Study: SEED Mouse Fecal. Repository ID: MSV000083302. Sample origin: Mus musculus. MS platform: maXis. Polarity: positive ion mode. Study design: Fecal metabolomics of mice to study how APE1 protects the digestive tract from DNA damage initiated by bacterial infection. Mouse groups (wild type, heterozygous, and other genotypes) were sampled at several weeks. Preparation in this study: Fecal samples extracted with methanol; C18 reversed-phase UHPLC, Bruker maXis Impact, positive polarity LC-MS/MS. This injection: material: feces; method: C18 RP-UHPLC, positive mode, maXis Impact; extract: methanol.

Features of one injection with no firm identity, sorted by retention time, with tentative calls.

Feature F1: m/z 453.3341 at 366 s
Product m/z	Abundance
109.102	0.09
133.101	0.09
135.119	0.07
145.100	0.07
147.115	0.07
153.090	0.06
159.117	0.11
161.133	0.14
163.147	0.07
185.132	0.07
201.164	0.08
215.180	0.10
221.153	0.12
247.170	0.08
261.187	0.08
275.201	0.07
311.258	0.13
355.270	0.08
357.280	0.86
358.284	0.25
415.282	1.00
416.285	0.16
Best ion formula, uncertain: C30H45O3+. A better scan would help confirm this.

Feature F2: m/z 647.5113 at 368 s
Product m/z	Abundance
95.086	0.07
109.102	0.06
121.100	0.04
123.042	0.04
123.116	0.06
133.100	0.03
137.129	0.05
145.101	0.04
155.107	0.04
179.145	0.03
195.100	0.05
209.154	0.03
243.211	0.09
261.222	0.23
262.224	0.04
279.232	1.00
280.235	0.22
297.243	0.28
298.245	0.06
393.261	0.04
Best ion formula, uncertain: C36H71O9+. Confidence 0.57.
Peak formulas, by exact mass: m/z 297.243 C18H33O3+; m/z 279.232 C18H31O2+; m/z 261.222 C18H29O+; m/z 243.211 C18H27+; m/z 195.100 C11H15O3+; m/z 145.101 C11H13+; m/z 123.116 C9H15+; m/z 109.102 C8H13+; m/z 95.086 C7H11+

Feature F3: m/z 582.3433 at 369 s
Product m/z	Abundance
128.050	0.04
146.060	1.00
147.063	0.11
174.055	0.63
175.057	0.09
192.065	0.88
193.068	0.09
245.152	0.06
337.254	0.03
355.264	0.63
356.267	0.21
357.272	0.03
Best ion formula, uncertain: C34H48NO7+. This ion alone may not settle the call. Confidence 0.78.
Peak formulas, by exact mass: m/z 355.264 C24H35O2+; m/z 245.152 C16H21O2+; m/z 192.065 C10H10NO3+; m/z 174.055 C10H8NO2+; m/z 146.060 C9H8NO+

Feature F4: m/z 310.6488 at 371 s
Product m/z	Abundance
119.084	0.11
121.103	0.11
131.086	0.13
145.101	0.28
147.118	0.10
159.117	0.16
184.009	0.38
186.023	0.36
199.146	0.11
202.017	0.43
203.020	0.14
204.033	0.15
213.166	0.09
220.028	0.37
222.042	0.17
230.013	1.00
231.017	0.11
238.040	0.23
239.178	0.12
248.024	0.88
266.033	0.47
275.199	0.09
No confident formula. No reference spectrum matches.

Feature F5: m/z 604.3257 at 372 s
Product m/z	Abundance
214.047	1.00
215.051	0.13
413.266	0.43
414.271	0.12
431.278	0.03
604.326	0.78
Best ion formula, uncertain: C34H47NNaO7+. Confidence 0.64.
Structure candidates for C34H47NO7 [M+Na]+, most likely first: CC(CCC(=O)O)C1CCC2C3C(O)CC4CC(OC(=O)CC5C(=O)Nc6ccccc65)CCC4(C)C3CC(O)C12C (in silico) (0.23); other (0.77)

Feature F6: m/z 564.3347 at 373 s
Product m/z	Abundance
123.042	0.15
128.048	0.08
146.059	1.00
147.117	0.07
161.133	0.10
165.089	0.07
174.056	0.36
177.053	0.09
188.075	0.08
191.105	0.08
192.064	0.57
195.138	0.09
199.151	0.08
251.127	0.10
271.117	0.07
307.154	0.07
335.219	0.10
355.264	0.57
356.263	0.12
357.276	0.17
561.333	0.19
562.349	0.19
C34H46NO6+; most likely C34H45NO6 as [M+H]+. No structure assigned. Likely class: Steroids and steroid derivatives. Confidence 0.83.
Peak formulas, by exact mass: m/z 357.276 C24H37O2+; m/z 355.264 C24H35O2+; m/z 335.219 C20H31O4+; m/z 307.154 C17H23O5+; m/z 271.117 C13H19O6+; m/z 251.127 C14H19O4+; m/z 195.138 C12H19O2+; m/z 192.064 C10H10NO3+; m/z 191.105 C12H15O2+; m/z 177.053 C10H9O3+; m/z 174.056 C10H8NO2+; m/z 165.089 C10H13O2+; m/z 161.133 C12H17+; m/z 147.117 C11H15+; m/z 146.059 C9H8NO+; m/z 128.048 C9H6N+
Structure candidates for C34H45NO6 [M+H]+, most likely first: CC(CCC(=O)O)C1CCC2C3C(=O)CC4CC(OC(=O)CC5C(=O)Nc6ccccc65)CCC4(C)C3CCC12C (in silico) (0.19); other (0.81)

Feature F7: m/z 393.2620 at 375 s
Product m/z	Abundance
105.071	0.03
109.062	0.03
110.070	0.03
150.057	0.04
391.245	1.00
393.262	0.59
Best ion formula, uncertain: C21H38NaO5+.

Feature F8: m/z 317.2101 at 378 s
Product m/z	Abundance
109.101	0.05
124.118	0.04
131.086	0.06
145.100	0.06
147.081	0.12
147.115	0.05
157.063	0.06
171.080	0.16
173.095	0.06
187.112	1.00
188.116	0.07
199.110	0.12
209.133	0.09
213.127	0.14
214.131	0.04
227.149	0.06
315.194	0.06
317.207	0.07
C20H29O3+; most likely C20H28O3 as [M+H]+. No structure assigned. A better scan would help confirm this. Confidence 0.81.
Peak formulas, by exact mass: m/z 317.207 C20H29O3+ (precursor); m/z 213.127 C15H17O+; m/z 199.110 C14H15O+; m/z 187.112 C13H15O+; m/z 173.095 C12H13O+; m/z 171.080 C12H11O+; m/z 147.115 C11H15+; m/z 147.081 C10H11O+; m/z 145.100 C11H13+; m/z 131.086 C10H11+; m/z 109.101 C8H13+
Structure candidates for C20H28O3 [M+H]+, most likely first: CC(C)c1ccc2c(c1)C(O)CC1C(C)(C(=O)O)CCCC21C (0.13); CC(C)c1ccc2c(c1)C(=O)CC1C2(C)CCC(O)C1(C)CO (0.10); 12-Hydroxydehydroabietic Acid, CC(C)c1cc2c(cc1O)C1(C)CCCC(C)(C(=O)O)C1CC2 (0.06); 4beta-Carboxy-19-nortotarol, CC(C)c1c(O)ccc2c1CCC1C(C)(C(=O)O)CCCC21C (0.04); Majusanic acid E, CC(CO)c1ccc2c(c1)CCC1C(C)(C(=O)O)CCCC21C (0.03); other (0.64)
